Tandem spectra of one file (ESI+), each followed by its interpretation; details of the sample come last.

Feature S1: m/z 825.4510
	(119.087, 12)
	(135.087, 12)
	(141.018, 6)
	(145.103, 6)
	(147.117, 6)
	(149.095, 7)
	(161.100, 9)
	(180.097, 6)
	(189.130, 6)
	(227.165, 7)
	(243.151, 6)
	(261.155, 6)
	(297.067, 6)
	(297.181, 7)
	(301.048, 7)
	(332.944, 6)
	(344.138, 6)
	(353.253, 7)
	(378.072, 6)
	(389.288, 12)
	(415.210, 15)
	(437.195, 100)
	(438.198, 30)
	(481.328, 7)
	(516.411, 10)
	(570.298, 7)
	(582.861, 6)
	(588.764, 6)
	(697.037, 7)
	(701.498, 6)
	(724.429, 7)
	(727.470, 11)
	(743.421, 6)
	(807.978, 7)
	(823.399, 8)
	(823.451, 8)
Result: Mass differences fit H3PO4 to 727.470. Fragments with one fitting formula: 147.117 C11H15+. Retention 311 s.

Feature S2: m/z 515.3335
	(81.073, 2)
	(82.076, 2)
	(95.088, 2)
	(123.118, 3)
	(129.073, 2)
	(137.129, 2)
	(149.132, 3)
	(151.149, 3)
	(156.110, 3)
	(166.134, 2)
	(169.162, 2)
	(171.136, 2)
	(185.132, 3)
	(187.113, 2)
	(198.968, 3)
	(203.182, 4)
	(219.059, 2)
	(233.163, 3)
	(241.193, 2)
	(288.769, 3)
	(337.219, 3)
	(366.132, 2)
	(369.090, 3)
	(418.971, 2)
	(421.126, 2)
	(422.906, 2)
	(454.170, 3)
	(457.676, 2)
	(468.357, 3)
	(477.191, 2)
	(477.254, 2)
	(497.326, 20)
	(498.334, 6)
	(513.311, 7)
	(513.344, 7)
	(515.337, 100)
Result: Tentative composition C29H48NaO6+. Retention 355 s.

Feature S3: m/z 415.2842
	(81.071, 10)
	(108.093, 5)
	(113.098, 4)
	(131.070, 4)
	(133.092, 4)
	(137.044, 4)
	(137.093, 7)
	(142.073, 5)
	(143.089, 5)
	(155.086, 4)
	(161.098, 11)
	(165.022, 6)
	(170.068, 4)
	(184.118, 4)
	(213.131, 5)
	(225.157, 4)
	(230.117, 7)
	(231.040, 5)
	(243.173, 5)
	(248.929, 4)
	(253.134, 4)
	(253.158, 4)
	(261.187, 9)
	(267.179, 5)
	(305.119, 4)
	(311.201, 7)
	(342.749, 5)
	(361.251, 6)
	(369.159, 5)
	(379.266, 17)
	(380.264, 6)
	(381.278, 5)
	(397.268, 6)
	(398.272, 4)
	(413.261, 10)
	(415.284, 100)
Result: Tentative composition C26H39O4+. Retention 267 s.

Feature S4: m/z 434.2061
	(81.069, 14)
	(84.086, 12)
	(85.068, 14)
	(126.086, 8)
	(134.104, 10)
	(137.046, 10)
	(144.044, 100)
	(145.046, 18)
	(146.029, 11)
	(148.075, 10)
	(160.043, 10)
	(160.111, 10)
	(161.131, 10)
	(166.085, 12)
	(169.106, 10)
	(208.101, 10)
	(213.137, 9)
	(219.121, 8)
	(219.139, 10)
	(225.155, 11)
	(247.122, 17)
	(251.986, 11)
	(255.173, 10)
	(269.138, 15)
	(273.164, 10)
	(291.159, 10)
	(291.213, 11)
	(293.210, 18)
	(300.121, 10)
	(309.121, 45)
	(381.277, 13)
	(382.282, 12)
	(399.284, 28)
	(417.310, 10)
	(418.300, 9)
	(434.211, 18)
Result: C25H28N3O4+; most likely C25H27N3O4 as [M+H]+. No structure assigned. This scan alone may not settle the call. Confidence 0.74. Retention 239 s.
Assigned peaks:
81.069 C6H9+
144.044 C9H6NO+
148.075 C9H10NO+
160.111 C11H14N+
161.131 C12H17+
213.137 C14H17N2+
219.139 C14H19O2+
247.122 C17H15N2+
255.173 C18H23O+
269.138 C12H19N3O4+•
273.164 C21H21+
291.159 C17H23O4+
300.121 C17H18NO4+
309.121 C18H17N2O3+
434.211 precursor

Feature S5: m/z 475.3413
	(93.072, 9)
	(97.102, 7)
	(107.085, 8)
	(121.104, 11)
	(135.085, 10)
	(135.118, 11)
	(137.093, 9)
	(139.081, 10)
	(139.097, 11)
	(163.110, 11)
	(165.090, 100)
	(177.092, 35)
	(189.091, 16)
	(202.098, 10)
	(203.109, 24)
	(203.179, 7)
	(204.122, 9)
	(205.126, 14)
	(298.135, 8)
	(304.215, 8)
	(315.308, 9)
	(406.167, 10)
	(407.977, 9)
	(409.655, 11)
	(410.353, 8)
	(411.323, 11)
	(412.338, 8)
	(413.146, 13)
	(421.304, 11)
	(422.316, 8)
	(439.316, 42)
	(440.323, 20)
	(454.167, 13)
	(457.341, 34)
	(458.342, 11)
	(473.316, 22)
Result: Tentative composition C29H47O5+. Retention 356 s.

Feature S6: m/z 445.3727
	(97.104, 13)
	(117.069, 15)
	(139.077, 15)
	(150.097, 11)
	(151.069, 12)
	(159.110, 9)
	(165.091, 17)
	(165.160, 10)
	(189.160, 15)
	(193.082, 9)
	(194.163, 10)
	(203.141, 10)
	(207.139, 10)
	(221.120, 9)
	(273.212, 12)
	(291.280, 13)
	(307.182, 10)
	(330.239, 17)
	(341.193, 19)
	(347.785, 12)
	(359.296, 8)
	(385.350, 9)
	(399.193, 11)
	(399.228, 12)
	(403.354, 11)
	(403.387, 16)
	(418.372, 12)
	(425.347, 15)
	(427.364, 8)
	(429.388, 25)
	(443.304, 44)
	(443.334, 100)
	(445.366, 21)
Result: Fragments with one fitting formula: 165.091 C10H13O2+, 117.069 C9H9+. Retention 534 s.

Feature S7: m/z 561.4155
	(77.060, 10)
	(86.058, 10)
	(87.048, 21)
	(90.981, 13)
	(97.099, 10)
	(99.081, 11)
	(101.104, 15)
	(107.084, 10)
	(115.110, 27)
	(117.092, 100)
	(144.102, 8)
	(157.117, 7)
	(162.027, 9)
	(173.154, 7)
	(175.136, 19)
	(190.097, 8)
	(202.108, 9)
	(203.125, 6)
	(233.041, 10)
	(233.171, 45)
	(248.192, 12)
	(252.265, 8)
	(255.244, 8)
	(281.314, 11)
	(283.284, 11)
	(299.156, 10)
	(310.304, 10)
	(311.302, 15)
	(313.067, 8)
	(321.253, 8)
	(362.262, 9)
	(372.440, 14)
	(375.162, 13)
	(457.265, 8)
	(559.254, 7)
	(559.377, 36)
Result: Fragments with one fitting formula: 173.154 C10H21O2+, 144.102 C7H14NO2+, 99.081 C6H11O+, 77.060 C3H9O2+. Retention 514 s.

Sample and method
Species: Homo sapiens
MS platform: maXis
Study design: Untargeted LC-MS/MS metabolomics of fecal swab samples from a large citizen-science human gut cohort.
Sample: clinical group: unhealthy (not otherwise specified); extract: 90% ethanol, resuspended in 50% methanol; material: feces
Dataset: AmericanGut3K dataset
Accession: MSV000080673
